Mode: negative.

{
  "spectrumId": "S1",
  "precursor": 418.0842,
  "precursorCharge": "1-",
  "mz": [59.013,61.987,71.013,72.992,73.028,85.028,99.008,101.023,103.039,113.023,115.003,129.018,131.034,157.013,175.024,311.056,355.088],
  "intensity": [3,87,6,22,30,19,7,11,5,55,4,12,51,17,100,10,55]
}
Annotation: Low-mass fragments fit 113.023 C5H5O3-, 103.039 C4H7O3-, 99.008 C4H3O3-, 73.028 C3H5O2-, 72.992 C2HO3-, 71.013 C3H3O2-. Possible markers: 113.023 (hexuronic acid or hexose fragment). Tentative formulas, best first: C16H20NO10S- (100% of fragment height). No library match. It comes off at 586 s. Energy setting: 30.

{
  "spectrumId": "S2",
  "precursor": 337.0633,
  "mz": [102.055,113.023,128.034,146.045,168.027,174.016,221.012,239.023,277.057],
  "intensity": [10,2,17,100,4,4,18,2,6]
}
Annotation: Low-mass fragments fit 128.034 C5H6NO3-, 102.055 C4H8NO2-. Formula: undetermined. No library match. It comes off at 521 s. Energy setting: 30.

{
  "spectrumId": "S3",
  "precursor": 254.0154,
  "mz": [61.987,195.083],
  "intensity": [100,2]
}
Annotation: Reads as inorganic or metal-containing ion. It comes off at 532 s. Energy setting: 30.

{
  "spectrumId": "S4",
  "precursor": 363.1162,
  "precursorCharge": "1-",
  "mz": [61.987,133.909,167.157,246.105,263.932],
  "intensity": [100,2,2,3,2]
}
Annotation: Tentative formulas, best first: C12H19N4O9- (72% of fragment height). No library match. It comes off at 453 s. Energy setting: 30.

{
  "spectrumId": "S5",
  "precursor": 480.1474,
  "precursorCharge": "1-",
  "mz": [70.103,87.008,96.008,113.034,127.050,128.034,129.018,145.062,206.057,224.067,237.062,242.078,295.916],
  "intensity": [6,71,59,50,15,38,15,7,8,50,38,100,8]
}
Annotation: Low-mass fragments fit 128.034 C5H6NO3-, 96.008 C4H2NO2-, 87.008 C3H3O3-. Formula: undetermined. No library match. It comes off at 544 s. Energy setting: 30.

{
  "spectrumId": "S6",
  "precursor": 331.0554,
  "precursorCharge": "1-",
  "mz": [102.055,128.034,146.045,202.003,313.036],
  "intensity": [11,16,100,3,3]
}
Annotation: Low-mass fragments fit 128.034 C5H6NO3-, 102.055 C4H8NO2-. Tentative formulas, best first: C8H16N2O10P- (92% of fragment height). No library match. It comes off at 521 s. Energy setting: 30.

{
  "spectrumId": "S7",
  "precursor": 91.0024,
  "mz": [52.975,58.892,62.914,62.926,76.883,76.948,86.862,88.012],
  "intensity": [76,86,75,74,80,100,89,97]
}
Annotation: Reads as inorganic or metal-containing ion. It comes off at 535 s. Energy setting: 30.

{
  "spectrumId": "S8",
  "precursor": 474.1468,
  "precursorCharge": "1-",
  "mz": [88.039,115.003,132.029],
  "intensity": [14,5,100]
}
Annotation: Low-mass fragments fit 115.003 C4H3O4-, 88.039 C3H6NO2-. Formula: undetermined. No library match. It comes off at 561 s. Energy setting: 30.

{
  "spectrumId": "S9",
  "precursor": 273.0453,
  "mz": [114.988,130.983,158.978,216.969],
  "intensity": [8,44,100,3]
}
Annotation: Reads as inorganic or metal-containing ion. The spectrum may be mixed. It comes off at 595 s. Energy setting: 30.

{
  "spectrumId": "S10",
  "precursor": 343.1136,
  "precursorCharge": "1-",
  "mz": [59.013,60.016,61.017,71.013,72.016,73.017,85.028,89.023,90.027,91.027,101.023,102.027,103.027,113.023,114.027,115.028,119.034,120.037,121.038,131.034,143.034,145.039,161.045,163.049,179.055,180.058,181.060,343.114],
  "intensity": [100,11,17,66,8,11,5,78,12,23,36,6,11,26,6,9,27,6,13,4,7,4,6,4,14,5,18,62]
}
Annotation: Neutral losses: C6H10O5 to 181.060. Tentative formulas, best first: C14H19N2O8- (84% of fragment height). Top candidate: [M-H]- of C14H20N2O8. If C14H19N2O8-: assigned ions: 181.060 C8H9N2O3-, 179.055 C6H11O6-, 163.049 C8H7N2O2-, 161.045 C6H9O5-, 145.039 C8H5N2O-, 143.034 C6H7O4-, 121.038 C6H5N2O-, 119.034 C4H7O4-, 113.023 C5H5O3-, 101.023 C4H5O3-, 89.023 C3H5O3-, 85.028 C4H5O2-, 71.013 C3H3O2-, 59.013 C2H3O2-. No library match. It comes off at 500 s. Energy setting: 30.

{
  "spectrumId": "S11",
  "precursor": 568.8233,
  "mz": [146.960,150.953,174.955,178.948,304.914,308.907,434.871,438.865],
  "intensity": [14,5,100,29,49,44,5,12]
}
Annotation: Reads as inorganic or metal-containing ion. It comes off at 614 s. Energy setting: 30.

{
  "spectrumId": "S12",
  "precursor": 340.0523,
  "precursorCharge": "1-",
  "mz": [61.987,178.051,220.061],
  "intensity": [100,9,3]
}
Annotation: Tentative formulas, best first: C14H14NO7S- (100% of fragment height). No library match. It comes off at 473 s. Energy setting: 30.

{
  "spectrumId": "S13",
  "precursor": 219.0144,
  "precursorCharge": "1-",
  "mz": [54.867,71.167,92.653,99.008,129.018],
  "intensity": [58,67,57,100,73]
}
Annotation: Ion formula C7H7O8-; adduct and structure open. A better scan would help confirm this. Some main peaks are unassigned, so the spectrum may be mixed. It comes off at 407 s. Energy setting: 30.

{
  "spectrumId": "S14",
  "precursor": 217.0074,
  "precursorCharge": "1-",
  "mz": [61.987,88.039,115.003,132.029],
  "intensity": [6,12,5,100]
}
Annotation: Low-mass fragments fit 115.003 C4H3O4-. Formula: undetermined. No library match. It comes off at 547 s. Energy setting: 30.

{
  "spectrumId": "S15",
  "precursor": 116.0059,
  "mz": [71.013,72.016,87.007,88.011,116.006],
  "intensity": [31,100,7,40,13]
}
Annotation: Best ion formula, uncertain: C4H3O4-. The selected precursor is its M+1 isotope peak. It comes off at 460 s. Energy setting: 30.

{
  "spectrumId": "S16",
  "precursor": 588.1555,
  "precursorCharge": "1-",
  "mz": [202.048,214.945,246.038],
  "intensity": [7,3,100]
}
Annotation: Tentative formulas, best first: C17H35NO19P- (100% of fragment height). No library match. It comes off at 502 s. Energy setting: 30.

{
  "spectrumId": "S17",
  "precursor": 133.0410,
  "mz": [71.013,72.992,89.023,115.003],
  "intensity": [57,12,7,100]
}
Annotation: Formula: undetermined. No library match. The spectrum may be mixed. It comes off at 559 s. Energy setting: 30.

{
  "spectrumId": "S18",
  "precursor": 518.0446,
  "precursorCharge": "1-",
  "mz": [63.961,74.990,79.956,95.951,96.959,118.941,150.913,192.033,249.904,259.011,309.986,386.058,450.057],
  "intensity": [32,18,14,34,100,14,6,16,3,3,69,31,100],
  "ann": ["","C2H3OS-","","","HO4S-","","","C6H10NO4S-","","","","",""]
}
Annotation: Best ion formula, uncertain: C14H25NNaO12S3-. This ion alone may not settle the call. It comes off at 453 s. Energy setting: 30.

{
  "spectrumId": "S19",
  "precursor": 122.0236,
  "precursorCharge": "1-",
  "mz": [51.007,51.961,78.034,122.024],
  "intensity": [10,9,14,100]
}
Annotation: Best ion formula, uncertain: C6H4NO2-. It comes off at 458 s. Energy setting: 30.

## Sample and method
Source: Arabidopsis thaliana
MS platform: Thermo Q Exactive HF hybrid Orbitrap
Method: HILIC amide, negative mode
Material: plant tissue
Data set: Arabidopsis Nit1 knockout metabolomics
